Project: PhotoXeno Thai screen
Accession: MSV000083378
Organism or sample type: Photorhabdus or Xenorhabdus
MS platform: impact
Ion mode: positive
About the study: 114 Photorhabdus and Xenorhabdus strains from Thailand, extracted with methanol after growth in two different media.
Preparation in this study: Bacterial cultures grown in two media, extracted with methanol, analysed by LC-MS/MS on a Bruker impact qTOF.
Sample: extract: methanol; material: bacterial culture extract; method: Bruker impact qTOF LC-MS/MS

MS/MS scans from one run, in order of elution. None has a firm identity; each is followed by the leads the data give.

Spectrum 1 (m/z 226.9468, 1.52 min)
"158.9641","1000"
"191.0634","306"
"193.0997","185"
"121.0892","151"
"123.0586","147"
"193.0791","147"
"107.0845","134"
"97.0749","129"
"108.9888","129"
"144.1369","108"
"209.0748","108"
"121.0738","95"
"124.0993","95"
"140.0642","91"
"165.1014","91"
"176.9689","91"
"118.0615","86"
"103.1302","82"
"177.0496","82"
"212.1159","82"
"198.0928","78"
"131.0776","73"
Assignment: Not annotated.

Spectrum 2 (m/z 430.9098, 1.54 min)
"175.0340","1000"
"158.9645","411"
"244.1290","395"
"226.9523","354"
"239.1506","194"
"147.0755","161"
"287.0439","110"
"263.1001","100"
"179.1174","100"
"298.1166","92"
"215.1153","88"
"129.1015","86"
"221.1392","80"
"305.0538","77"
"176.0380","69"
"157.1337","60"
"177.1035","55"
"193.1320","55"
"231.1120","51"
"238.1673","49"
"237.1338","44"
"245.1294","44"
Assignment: Reads as inorganic or metal-containing ion. This scan alone may not settle the call.

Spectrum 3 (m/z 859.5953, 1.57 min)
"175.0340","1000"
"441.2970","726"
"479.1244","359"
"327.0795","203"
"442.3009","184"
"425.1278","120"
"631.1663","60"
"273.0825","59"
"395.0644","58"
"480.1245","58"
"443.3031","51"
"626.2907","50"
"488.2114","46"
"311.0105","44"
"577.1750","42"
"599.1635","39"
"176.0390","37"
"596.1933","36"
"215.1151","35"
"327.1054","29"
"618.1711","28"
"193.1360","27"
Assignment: Composition C52H84NaO8+; not identified further. This scan alone may not settle the call.
Ranked candidates for C26H42O4 [2M+Na]+: 0.29 Diisononyl phthalate, CC(C)CCCCCCOC(=O)c1ccccc1C(=O)OCCCCCCC(C)C; 0.05 Dinonyl phthalate, CCCCCCCCCOC(=O)c1ccccc1C(=O)OCCCCCCCCC; 0.04 bis(2-ethylheptyl) benzene-1,2-dicarboxylate, CCCCCC(CC)COC(=O)c1ccccc1C(=O)OCC(CC)CCCCC; 0.04 bis(2,6-dimethylheptyl) benzene-1,2-dicarboxylate, CC(C)CCCC(C)COC(=O)c1ccccc1C(=O)OCC(C)CCCC(C)C; 0.03 Di(2,6-dimethyl-4-heptyl) phthalate, CC(C)CC(CC(C)C)OC(=O)c1ccccc1C(=O)OC(CC(C)C)CC(C)C; 0.55 other

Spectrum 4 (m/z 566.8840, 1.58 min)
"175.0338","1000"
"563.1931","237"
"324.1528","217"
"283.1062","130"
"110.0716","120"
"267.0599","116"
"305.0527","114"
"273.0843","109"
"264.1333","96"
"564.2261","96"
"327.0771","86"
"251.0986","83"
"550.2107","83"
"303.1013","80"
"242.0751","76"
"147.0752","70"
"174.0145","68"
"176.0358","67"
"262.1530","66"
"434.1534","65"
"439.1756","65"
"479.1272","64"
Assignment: Probably not a sample metabolite as such: salt cluster ion, C8O8F12Na5+. This scan alone may not settle the call.

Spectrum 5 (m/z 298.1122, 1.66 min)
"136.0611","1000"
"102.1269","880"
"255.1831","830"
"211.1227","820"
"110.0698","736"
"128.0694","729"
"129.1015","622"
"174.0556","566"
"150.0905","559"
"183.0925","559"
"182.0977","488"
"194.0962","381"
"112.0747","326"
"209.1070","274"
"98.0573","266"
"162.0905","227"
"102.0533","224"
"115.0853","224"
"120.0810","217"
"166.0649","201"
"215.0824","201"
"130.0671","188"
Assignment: Neutral losses: C6H10O5 to 136.0611. Small ions: 115.0853 C5H11N2O+, 102.1269 C6H16N+, 102.0533 C4H8NO2+.

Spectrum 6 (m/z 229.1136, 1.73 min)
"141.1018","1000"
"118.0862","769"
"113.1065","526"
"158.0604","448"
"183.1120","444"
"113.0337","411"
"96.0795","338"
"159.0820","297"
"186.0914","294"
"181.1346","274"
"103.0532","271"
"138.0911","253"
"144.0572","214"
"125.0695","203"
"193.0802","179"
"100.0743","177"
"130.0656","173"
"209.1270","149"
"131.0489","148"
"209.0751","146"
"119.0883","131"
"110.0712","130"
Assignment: Small ions: 118.0862 C5H12NO2+, 113.1065 C6H13N2+.

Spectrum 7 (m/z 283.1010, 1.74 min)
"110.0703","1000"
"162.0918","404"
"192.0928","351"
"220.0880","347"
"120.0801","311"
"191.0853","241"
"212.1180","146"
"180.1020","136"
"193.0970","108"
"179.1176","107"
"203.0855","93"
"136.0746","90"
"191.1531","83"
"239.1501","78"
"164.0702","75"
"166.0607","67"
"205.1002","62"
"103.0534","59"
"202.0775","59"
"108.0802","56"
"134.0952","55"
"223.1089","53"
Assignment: Likely cyclo(tyrosyl-prolyl), O=C1NC(Cc2ccc(O)cc2)C(=O)N2CCCC12 or a close isomer (C14H16N2O3, [M+Na]+). Likely class: Carboxylic acids and derivatives. This ion alone may not settle the call.

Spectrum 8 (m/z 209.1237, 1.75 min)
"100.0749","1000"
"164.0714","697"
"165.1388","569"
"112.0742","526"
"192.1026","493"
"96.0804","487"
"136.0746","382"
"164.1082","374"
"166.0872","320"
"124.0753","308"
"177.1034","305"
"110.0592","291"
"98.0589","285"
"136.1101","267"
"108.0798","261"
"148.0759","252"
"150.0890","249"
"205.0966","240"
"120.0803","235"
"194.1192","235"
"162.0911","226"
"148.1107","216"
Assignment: Not annotated.

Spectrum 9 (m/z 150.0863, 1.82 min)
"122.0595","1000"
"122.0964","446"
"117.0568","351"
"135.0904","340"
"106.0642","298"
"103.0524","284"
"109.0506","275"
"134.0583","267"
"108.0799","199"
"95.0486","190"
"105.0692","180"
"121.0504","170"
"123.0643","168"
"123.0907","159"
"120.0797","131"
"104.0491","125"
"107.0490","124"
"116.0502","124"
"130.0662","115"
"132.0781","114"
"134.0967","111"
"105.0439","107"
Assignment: Unassigned.

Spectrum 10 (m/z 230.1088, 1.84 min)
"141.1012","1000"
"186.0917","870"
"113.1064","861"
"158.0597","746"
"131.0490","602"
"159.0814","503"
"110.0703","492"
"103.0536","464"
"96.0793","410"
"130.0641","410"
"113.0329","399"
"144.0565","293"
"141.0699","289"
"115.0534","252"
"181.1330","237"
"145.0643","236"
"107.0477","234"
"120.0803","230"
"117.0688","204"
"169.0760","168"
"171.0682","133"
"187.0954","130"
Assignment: Tentative composition C4H16N5O6+. May be an in-source fragment. Some main peaks are unassigned, so the spectrum may be mixed.

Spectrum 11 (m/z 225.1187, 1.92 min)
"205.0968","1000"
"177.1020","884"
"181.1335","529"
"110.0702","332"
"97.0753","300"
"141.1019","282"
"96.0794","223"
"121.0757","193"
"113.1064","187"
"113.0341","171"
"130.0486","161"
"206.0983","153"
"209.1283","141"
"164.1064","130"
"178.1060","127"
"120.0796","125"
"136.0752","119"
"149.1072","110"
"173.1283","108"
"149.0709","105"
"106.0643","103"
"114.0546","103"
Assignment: Small ions: 113.1064 C6H13N2+.

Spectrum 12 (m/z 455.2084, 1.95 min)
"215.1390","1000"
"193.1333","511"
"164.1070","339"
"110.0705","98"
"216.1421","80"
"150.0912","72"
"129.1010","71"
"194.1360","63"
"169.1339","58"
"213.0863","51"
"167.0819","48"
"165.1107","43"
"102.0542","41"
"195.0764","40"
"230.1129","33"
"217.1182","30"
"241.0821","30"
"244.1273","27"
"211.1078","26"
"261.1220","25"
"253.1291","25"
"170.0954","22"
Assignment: Composition C20H31N4O8+; not identified further. This scan alone may not settle the call.

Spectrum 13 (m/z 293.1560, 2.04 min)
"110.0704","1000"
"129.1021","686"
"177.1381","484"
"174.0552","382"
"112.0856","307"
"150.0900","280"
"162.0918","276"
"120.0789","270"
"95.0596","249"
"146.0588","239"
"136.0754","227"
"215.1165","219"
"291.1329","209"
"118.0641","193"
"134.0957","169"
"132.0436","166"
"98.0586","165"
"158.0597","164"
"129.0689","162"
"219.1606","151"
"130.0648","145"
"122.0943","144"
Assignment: No confident match or formula.

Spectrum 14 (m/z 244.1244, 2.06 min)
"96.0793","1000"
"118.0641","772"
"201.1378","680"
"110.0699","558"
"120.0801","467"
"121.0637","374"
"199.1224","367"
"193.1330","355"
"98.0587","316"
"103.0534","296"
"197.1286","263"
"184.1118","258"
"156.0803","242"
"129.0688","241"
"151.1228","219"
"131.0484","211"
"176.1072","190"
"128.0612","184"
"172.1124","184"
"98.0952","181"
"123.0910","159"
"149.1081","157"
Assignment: Small ions: 151.1228 C9H15N2+.

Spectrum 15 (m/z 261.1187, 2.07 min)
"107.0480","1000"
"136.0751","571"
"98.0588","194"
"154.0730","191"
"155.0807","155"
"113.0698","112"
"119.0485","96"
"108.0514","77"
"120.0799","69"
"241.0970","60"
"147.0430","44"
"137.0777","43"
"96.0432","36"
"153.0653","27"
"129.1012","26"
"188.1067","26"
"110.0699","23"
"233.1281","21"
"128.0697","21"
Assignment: Peaks explained: 155.0807 C7H11N2O2+, 136.0751 C8H10NO+, 107.0480 C7H7O+, 98.0588 C5H8NO+. Likely cyclo(tyrosyl-prolyl), O=C1NC(Cc2ccc(O)cc2)C(=O)N2CCCC12 or a close isomer (C14H16N2O3, [M+H]+). Likely class: Carboxylic acids and derivatives.
Ranked candidates for C14H16N2O3 [M+H]+: 0.87 cyclo(tyrosyl-prolyl), O=C1NC(Cc2ccc(O)cc2)C(=O)N2CCCC12; 0.04 O=C1NC2CCCN(C2=O)C1Cc1ccc(O)cc1; 0.09 other

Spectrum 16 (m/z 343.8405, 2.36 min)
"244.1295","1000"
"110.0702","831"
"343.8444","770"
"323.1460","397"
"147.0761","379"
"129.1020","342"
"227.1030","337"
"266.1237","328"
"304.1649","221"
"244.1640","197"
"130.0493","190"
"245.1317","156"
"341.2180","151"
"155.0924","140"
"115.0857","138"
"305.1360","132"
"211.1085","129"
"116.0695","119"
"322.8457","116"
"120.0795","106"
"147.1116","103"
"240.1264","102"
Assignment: Small ions: 116.0695 C5H10NO2+, 115.0857 C5H11N2O+.

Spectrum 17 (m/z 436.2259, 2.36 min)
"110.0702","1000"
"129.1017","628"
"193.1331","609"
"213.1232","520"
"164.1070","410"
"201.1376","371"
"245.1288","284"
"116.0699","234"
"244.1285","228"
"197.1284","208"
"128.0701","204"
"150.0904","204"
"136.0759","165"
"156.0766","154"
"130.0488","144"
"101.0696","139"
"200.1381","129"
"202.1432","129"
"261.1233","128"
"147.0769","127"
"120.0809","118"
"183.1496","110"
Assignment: Small ions: 116.0699 C5H10NO2+, 101.0696 C4H9N2O+.

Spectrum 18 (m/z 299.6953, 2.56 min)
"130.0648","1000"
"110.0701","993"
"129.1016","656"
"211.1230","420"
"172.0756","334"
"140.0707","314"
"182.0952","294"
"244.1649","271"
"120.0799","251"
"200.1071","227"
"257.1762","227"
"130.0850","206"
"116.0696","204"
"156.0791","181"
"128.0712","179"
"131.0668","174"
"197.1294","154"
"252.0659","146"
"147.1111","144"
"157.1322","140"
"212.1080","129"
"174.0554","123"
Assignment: No annotation.

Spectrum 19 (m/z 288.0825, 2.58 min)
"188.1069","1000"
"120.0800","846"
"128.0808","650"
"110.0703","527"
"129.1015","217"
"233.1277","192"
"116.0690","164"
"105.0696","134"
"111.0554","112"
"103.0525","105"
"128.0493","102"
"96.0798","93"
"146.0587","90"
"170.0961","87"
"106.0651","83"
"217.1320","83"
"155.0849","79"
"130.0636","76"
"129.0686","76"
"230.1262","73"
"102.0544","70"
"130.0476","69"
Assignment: Formula candidates: C15H14NO5+ (score 0.15, explains 79%). Small ions: 116.0690 C5H10NO2+, 111.0554 C5H7N2O+, 102.0544 C4H8NO2+.

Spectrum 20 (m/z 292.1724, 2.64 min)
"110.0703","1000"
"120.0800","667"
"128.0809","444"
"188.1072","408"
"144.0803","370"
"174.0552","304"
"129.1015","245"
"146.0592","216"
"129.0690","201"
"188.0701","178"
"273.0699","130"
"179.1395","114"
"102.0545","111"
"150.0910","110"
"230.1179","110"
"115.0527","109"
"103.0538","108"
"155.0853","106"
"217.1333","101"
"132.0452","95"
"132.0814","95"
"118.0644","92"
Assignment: Formula candidates: C13H26NO6+ (score 0.30, explains 70%). Small ions: 102.0545 C4H8NO2+.

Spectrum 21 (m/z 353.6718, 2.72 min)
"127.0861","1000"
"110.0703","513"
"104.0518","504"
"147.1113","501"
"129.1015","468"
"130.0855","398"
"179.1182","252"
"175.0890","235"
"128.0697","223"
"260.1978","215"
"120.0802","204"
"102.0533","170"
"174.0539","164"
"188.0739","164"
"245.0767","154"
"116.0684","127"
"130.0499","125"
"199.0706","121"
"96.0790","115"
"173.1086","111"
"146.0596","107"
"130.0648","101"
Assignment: Small ions: 116.0684 C5H10NO2+, 102.0533 C4H8NO2+.

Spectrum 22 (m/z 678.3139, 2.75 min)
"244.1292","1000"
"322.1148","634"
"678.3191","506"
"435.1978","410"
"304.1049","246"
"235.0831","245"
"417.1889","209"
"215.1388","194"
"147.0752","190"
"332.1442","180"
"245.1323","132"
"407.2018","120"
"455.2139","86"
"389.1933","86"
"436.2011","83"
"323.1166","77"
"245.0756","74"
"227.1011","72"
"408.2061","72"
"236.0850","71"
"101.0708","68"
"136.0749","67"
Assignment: Tentative composition C29H44N9O10+.
